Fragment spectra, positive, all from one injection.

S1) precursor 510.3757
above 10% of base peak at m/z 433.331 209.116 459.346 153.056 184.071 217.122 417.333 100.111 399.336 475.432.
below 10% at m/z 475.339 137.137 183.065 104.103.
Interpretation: Ion formula probably C29H52NO6+. Retention time: 210 s.
Peaks: 153.056 = C8H9O3+; 183.065 = C9H11O4+; 209.116 = C12H17O3+; 217.122 = C14H17O2+; 433.331 = C27H45O4+ loss of C2H7NO2

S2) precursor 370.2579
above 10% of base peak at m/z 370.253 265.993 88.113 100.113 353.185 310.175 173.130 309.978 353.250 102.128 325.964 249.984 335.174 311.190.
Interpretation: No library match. No formula scored well. Low-mass fragments fit 102.128 C6H16N+, 100.113 C6H14N+, 88.113 C5H14N+. Retention time: 773 s.

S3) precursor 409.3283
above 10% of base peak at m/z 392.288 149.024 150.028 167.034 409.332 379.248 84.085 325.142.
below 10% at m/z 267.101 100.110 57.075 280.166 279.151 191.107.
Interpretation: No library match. Ranked ion formulas (unconfirmed): C23H46NaO4+ 0.09. Retention time: 331 s.

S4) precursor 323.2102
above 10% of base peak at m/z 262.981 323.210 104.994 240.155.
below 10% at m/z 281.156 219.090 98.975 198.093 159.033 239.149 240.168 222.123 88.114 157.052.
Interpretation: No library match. No formula scored well. Retention time: 706 s.

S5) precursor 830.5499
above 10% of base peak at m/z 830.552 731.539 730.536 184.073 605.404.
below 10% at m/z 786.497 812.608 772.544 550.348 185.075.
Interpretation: Ion formula probably C44H81NO11P+. Retention time: 333 s.

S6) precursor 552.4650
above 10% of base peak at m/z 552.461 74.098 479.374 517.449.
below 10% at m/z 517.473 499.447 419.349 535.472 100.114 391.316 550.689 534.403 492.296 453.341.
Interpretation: Ion formula probably C33H62NO5+. A better scan would help confirm this. Retention time: 246 s.

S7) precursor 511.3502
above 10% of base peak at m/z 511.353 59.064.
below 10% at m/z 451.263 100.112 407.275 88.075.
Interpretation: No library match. No formula scored well. Low-mass fragments fit 100.112 C6H14N+, 88.075 C4H10NO+. Retention time: 192 s.

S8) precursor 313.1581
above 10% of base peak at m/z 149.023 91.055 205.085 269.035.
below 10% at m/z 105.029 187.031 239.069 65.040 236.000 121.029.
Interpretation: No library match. Ranked ion formulas (unconfirmed): C15H25N2O3S+ 0.50. Low-mass fragments fit 91.055 C7H7+. Often a marker: 91.055 (benzyl or tropylium); isomers are possible. Retention time: 750 s.

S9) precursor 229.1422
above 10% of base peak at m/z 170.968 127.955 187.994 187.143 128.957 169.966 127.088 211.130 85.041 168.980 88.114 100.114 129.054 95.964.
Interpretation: Ion formula probably C12H21O4+. The call may need more than this one scan. Much of the strong signal is not assigned to this ion. Retention time: 826 s.

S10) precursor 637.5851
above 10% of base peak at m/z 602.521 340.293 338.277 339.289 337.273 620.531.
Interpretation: Ion formula probably C39H77N2O4+. Much of the strong signal is not assigned to this ion. Retention time: 458 s.

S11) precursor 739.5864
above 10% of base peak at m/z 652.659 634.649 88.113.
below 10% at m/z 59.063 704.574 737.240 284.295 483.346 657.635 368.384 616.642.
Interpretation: Ion formula probably C45H80NaO6+. This ion alone may not settle the call. Retention time: 538 s.

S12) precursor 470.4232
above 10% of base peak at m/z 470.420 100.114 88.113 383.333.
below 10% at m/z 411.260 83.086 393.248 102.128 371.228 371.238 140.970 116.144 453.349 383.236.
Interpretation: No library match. No formula scored well. Low-mass fragments fit 116.144 C7H18N+, 102.128 C6H16N+, 88.113 C5H14N+, 83.086 C6H11+. Retention time: 811 s.

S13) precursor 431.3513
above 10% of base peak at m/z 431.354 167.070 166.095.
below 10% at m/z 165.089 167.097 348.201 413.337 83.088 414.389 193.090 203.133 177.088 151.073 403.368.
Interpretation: Ion formula probably C28H47O3+. Retention time: 297 s.

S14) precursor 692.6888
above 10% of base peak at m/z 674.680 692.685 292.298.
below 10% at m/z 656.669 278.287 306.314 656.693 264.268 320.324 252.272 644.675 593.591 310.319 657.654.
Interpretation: Probably Cer 45:1;O2, C45H89NO3, as [M+H]+. A better scan would help confirm this. Retention time: 563 s.
Peaks: 264.268 = C18H34N+; 306.314 = C21H40N+; 656.669 = C45H86NO+ loss of 2 H2O; 674.680 = C45H88NO2+ loss of H2O; 692.685 = C45H90NO3+ (precursor)

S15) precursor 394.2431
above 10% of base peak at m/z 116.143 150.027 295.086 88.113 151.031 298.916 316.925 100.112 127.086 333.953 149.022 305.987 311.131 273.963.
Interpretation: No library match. No formula scored well. Low-mass fragments fit 116.143 C7H18N+, 100.112 C6H14N+. Retention time: 802 s.

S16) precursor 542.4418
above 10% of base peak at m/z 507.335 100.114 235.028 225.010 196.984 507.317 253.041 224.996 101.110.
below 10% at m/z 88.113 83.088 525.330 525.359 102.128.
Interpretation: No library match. No formula scored well. Low-mass fragments fit 102.128 C6H16N+, 88.113 C5H14N+. Retention time: 282 s.

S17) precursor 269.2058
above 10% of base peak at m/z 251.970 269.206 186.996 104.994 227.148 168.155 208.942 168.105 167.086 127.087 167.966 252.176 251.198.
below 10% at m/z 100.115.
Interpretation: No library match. No formula scored well. Retention time: 686 s.

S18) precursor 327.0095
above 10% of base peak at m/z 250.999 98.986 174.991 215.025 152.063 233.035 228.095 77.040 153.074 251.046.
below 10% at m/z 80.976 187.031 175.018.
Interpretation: Ion formula probably C9H19Cl3O4P+. A better scan would help confirm this. Retention time: 453 s.

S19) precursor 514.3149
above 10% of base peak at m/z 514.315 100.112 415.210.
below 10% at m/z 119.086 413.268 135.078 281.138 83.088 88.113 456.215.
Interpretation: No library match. Ranked ion formulas (unconfirmed): C30H44NO6+ 0.70. Under C30H44NO6+: main product ions: 415.210 C24H31O6+, 413.268 C26H37O4+, 281.138 C15H21O5+, 119.086 C9H11+, 100.112 C6H14N+, 88.113 C5H14N+. Retention time: 742 s.

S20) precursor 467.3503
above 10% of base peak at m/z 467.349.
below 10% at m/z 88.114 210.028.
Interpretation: Ion formula probably C29H48NaO3+. This ion alone may not settle the call. Retention time: 289 s.

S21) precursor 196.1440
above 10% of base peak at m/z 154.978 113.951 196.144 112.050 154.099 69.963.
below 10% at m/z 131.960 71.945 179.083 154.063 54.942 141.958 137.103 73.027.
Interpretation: Ion formula probably C10H18N3O+. This ion alone may not settle the call. Much of the strong signal is not assigned to this ion. Retention time: 686 s.

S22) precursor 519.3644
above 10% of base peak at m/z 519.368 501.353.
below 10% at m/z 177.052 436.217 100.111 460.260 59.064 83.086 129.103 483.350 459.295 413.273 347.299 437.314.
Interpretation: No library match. No formula scored well. Low-mass fragments fit 100.111 C6H14N+, 83.086 C6H11+. Retention time: 259 s.

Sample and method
Run type: pooled QC
Method: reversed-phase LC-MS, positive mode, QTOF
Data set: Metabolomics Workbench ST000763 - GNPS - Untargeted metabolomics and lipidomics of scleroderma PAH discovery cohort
